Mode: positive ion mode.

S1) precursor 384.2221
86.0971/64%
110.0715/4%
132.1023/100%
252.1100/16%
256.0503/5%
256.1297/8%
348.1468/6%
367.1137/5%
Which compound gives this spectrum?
Fragments with one fitting formula: 132.1023 C6H14NO2+, 86.0971 C5H12N+. Candidate ion formulas, none certain: C16H34NO9+ 0.48. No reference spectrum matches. Elutes at 234 s.

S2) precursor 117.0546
57.0343/100% [C3H5O+ (loss of C2H4O2)]
61.0292/18% [C2H5O2+ (loss of C3H4O)]
72.0816/10%
117.0551/33% [C5H9O3+ (precursor)]
Which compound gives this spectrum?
Ion C5H9O3+, likely [M+H]+ of C5H8O3; structure open. Confidence 0.75. Elutes at 235 s.

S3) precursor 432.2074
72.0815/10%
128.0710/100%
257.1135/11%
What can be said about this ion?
Fragments with one fitting formula: 128.0710 C6H10NO2+, 72.0815 C4H10N+. No formula scored well. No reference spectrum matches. Elutes at 237 s.

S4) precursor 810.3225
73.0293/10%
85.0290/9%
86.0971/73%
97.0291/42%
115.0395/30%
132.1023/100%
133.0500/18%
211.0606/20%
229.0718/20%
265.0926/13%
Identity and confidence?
Fragments with one fitting formula: 133.0500 C5H9O4+, 132.1023 C6H14NO2+, 115.0395 C5H7O3+, 97.0291 C5H5O2+, 86.0971 C5H12N+, 85.0290 C4H5O2+. No formula scored well. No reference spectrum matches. Elutes at 235 s.

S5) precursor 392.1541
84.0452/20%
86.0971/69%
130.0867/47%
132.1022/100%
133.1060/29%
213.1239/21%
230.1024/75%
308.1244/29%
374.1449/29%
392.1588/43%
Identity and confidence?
Precursor loses H2O to 374.1449, C6H10O5 to 230.1024. Fragments with one fitting formula: 132.1022 C6H14NO2+, 130.0867 C6H12NO2+, 86.0971 C5H12N+, 84.0452 C4H6NO+. No formula scored well. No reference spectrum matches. Elutes at 234 s.

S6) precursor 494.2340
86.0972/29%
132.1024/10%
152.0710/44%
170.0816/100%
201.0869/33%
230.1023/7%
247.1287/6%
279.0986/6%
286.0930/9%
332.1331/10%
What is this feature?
Fragments with one fitting formula: 170.0816 C8H12NO3+, 152.0710 C8H10NO2+, 132.1024 C6H14NO2+, 86.0972 C5H12N+. No formula scored well. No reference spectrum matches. Elutes at 232 s.

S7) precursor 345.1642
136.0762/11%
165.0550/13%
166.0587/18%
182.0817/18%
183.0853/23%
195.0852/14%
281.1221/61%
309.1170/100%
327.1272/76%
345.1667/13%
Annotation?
Fragments with one fitting formula: 136.0762 C8H10NO+. No formula scored well. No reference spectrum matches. Elutes at 232 s.

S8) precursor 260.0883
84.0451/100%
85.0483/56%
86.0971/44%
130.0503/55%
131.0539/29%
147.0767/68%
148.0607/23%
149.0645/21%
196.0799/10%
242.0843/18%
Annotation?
Fragments with one fitting formula: 147.0767 C5H11N2O3+, 130.0503 C5H8NO3+, 86.0971 C5H12N+, 84.0451 C4H6NO+. No formula scored well. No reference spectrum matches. Elutes at 236 s.

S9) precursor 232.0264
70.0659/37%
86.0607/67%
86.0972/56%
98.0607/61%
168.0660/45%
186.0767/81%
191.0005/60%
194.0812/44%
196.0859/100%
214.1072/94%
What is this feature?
Fragments with one fitting formula: 168.0660 C8H10NO3+, 98.0607 C5H8NO+, 86.0607 C4H8NO+, 70.0659 C4H8N+. No formula scored well. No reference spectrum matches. Elutes at 237 s.

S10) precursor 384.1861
86.0972/63% [C5H12N+]
132.1023/100% [C6H14NO2+]
196.0287/4%
214.0383/6%
252.1095/15% [C9H18NO7+]
256.0493/4%
256.1291/8%
348.1461/4%
367.1135/5%
Annotation?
Best ion formula, uncertain: C15H30NO10+. This ion alone may not settle the call. Confidence 0.79. Elutes at 234 s.

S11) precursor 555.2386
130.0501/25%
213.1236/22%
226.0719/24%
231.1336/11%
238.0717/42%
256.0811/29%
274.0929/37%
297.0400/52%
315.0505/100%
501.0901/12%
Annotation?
Precursor loses C12H20O10 to 231.1336. Fragments with one fitting formula: 130.0501 C5H8NO3+. No formula scored well. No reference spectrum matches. Elutes at 234 s.

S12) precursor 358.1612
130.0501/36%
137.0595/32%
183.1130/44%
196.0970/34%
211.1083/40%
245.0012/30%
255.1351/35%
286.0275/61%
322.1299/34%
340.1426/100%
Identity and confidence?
Fragments with one fitting formula: 130.0501 C5H8NO3+. No formula scored well. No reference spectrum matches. Elutes at 237 s.

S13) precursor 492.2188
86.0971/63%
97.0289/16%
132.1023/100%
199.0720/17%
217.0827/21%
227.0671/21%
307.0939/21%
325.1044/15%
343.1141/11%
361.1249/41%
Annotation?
Fragments with one fitting formula: 132.1023 C6H14NO2+, 97.0289 C5H5O2+, 86.0971 C5H12N+. No formula scored well. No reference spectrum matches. Elutes at 236 s.

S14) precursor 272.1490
57.0343/8% [C3H5O+]
70.0659/28% [C4H8N+]
73.0292/23% [C3H5O2+]
111.0924/9%
122.0605/26% [C7H8NO+]
128.0712/11% [C6H10NO2+]
140.0710/100% [C7H10NO2+]
183.1134/20%
200.0501/10%
254.1144/38%
Annotation?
Best ion formula, uncertain: C13H22NO5+. Confidence 0.72. Elutes at 236 s.

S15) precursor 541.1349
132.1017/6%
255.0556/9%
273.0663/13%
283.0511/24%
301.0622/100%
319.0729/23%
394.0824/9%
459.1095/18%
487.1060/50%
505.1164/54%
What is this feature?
Precursor loses 2 H2O to 505.1164, 3 H2O to 487.1060. Candidate ion formulas, none certain: C23H24F3N4O6S+ 0.19; C28H21N4O8+ 0.15. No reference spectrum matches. Elutes at 234 s.

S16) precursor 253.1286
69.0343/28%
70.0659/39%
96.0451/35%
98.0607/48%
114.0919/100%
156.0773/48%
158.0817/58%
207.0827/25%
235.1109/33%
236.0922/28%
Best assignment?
Fragments with one fitting formula: 158.0817 C7H12NO3+, 156.0773 C6H10N3O2+, 114.0919 C6H12NO+, 98.0607 C5H8NO+, 96.0451 C5H6NO+, 70.0659 C4H8N+. No formula scored well. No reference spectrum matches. Elutes at 235 s.

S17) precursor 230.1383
69.0343/4% [C4H5O+]
86.0607/54% [C4H8NO+]
97.0290/12% [C5H5O2+]
98.0606/51% [C5H8NO+]
109.0289/6% [C6H5O2+]
182.0816/35% [C9H12NO3+ (loss of C2H8O)]
194.0815/100%
212.0923/36%
Identity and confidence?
Composition C11H20NO4+; not identified further. Confidence 0.98. Elutes at 236 s.

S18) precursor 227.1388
84.0451/8% [C4H6NO+]
84.0815/30% [C5H10N+]
86.0971/7% [C5H12N+]
97.0291/8% [C5H5O2+]
157.0613/14% [C6H9N2O3+ (loss of C5H10)]
185.0926/10% [C8H13N2O3+ (loss of C3H6)]
209.0645/9%
209.0927/51%
209.1269/10%
227.1396/100% [C11H19N2O3+ (precursor)]
What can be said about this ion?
Ion C11H19N2O3+, likely [M+H]+ of C11H18N2O3; structure open. Likely class: Carboxylic acids and derivatives. Confidence 0.92. Elutes at 233 s.

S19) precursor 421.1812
84.0448/13% [C4H6NO+]
132.1022/11% [C6H14NO2+]
213.1235/14% [C10H17N2O3+]
241.0824/11% [C10H13N2O5+]
259.1292/11% [C11H19N2O5+]
271.1291/52% [C12H19N2O5+]
291.1348/12% [C15H19N2O4+]
305.1501/12% [C16H21N2O4+]
337.1394/100%
367.1515/12% [C17H23N2O7+ (loss of 3 H2O)]
Which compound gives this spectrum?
Ion C17H29N2O10+, likely [M+H]+ of C17H28N2O10; structure open. Confidence 0.82. Elutes at 231 s.

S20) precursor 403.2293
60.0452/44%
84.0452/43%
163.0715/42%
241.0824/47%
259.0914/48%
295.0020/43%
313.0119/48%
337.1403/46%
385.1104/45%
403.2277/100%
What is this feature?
Fragments with one fitting formula: 84.0452 C4H6NO+. No formula scored well. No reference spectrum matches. Elutes at 232 s.

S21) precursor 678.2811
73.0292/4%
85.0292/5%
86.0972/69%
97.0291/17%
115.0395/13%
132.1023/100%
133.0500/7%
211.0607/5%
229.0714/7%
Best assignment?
Fragments with one fitting formula: 133.0500 C5H9O4+, 132.1023 C6H14NO2+, 115.0395 C5H7O3+, 97.0291 C5H5O2+, 86.0972 C5H12N+. Candidate ion formulas, none certain: C39H40N3O8+ 0.09. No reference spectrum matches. Elutes at 235 s.

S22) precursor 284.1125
70.0659/100% [C4H8N+]
84.0451/8% [C4H6NO+]
126.0553/10% [C6H8NO2+]
163.0055/9%
179.0704/16% [C10H11O3+]
187.1083/61%
238.1089/15% [C12H16NO4+ (loss of CH2O2)]
266.1037/21% [C13H16NO5+ (loss of H2O)]
266.1397/18%
284.1150/59% [C13H18NO6+ (precursor)]
What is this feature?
Best ion formula, uncertain: C13H18NO6+. Confidence 0.84. Elutes at 235 s.

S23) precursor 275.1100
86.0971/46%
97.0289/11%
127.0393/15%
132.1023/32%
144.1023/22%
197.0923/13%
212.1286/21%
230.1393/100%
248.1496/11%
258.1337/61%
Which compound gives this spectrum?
Fragments with one fitting formula: 144.1023 C7H14NO2+, 132.1023 C6H14NO2+, 97.0289 C5H5O2+. No formula scored well. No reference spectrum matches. Elutes at 237 s.

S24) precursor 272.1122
57.0343/8% [C3H5O+]
70.0659/24% [C4H8N+]
73.0292/22% [C3H5O2+]
122.0605/24% [C7H8NO+]
123.0446/6% [C7H7O2+]
128.0711/9% [C6H10NO2+]
140.0711/100% [C7H10NO2+]
183.1131/11%
200.0503/9%
254.1147/40%
Annotation?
Best ion formula, uncertain: C12H18NO6+. May be an in-source fragment. Confidence 0.59. Elutes at 236 s.

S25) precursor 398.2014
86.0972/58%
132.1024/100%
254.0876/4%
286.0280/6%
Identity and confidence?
Fragments with one fitting formula: 132.1024 C6H14NO2+, 86.0972 C5H12N+. Candidate ion formulas, none certain: C16H32NO10+ 0.58. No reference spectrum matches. Elutes at 237 s.

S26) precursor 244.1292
70.0659/42% [C4H8N+]
84.0452/29% [C4H6NO+]
97.0291/65% [C5H5O2+]
116.0711/57% [C5H10NO2+]
130.0503/100% [C5H8NO3+]
173.0927/31% [C7H13N2O3+ (loss of C3H5NO)]
180.0661/47% [C9H10NO3+ (loss of CH8N2O)]
208.0608/14%
226.0714/64%
226.1066/17%
What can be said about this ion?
Ion C10H18N3O4+, likely [M+H]+ of C10H17N3O4; structure open. Confidence 0.86. Elutes at 233 s.

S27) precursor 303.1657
86.0972/69% [C5H12N+]
97.0290/27% [C5H5O2+]
151.0549/37%
159.0767/28% [C6H11N2O3+]
179.0819/27% [C9H11N2O2+]
221.0926/69% [C11H13N2O3+ (loss of CH10N2O2)]
225.0878/100% [C10H13N2O4+ (loss of C2H10N2O)]
239.1031/31% [C11H15N2O4+ (loss of CH8N2O)]
267.0986/45%
285.1097/69%
What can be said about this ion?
Best ion formula, uncertain: C12H23N4O5+. This spectrum alone may not be enough to confirm it. Confidence 0.53. Elutes at 233 s.
Chance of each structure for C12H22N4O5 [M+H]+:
  Gly-Val-Gln, CC(C)C(NC(=O)CN)C(=O)NC(CCC(N)=O)C(=O)O 15%
  something else 85%

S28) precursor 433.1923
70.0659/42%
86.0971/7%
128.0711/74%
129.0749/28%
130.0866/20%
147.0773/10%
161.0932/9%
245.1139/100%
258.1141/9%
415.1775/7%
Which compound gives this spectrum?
Fragments with one fitting formula: 161.0932 C6H13N2O3+, 147.0773 C5H11N2O3+, 130.0866 C6H12NO2+, 128.0711 C6H10NO2+, 86.0971 C5H12N+, 70.0659 C4H8N+. Candidate ion formulas, none certain: C17H29N4O9+ 0.24. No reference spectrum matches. Elutes at 234 s.

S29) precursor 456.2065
85.0292/6% [C4H5O2+]
86.0972/61% [C5H12N+]
110.0718/19%
132.1024/100% [C6H14NO2+]
152.0823/46%
180.0775/62%
234.0990/11% [C9H16NO6+]
276.1447/7% [C12H22NO6+]
309.1193/6% [C12H21O9+]
438.2002/6% [C18H32NO11+ (loss of H2O)]
Annotation?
Ion C18H34NO12+, likely [M+H]+ of C18H33NO12; structure open. Confidence 0.88. Elutes at 232 s.

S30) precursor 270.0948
70.0659/3% [C4H8N+]
123.0445/3% [C7H7O2+]
128.0711/4% [C6H10NO2+]
147.0442/2% [C9H7O2+]
165.0551/7% [C9H9O3+]
180.0636/11% [C7H11NNaO3+ (loss of C3H6O3)]
224.0923/24%
234.0752/2%
252.0858/5% [C10H15NNaO5+ (loss of H2O)]
270.0956/100% [C10H17NNaO6+ (precursor)]
Identity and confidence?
Composition C10H17NNaO6+; not identified further. This ion alone may not settle the call. Confidence 0.90. Elutes at 236 s.

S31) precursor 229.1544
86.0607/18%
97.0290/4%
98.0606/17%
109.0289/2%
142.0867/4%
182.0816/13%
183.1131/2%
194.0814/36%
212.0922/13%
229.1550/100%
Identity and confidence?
Best ion formula, uncertain: C11H21N2O3+. This spectrum alone may not be enough to confirm it. Elutes at 236 s.

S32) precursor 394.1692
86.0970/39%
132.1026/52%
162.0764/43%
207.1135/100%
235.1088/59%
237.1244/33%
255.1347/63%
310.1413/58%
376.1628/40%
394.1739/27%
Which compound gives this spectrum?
Fragments with one fitting formula: 132.1026 C6H14NO2+, 86.0970 C5H12N+. No formula scored well. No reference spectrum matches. Elutes at 233 s.

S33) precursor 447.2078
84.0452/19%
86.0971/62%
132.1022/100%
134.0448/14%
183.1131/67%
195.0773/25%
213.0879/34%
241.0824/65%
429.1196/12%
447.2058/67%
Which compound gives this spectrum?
Fragments with one fitting formula: 132.1022 C6H14NO2+, 86.0971 C5H12N+, 84.0452 C4H6NO+. No formula scored well. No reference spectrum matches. Elutes at 236 s.

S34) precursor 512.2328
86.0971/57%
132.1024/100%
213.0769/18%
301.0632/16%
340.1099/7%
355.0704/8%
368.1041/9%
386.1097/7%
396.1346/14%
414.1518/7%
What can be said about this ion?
Fragments with one fitting formula: 132.1024 C6H14NO2+, 86.0971 C5H12N+. No formula scored well. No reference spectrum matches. Elutes at 234 s.

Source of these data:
Source given for the study: cereal vinegar sediment (food)
Acquired on: Q Exactive HF-X
Study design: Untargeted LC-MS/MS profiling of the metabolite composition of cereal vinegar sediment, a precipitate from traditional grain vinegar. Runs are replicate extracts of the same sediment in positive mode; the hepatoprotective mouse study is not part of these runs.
Sample: method: positive mode, HSS T3, Q Exactive HF-X; material: cereal vinegar sediment; extract: 80% methanol
Data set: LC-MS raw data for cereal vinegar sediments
Tags: cereal vinegar sediment, LC-MS
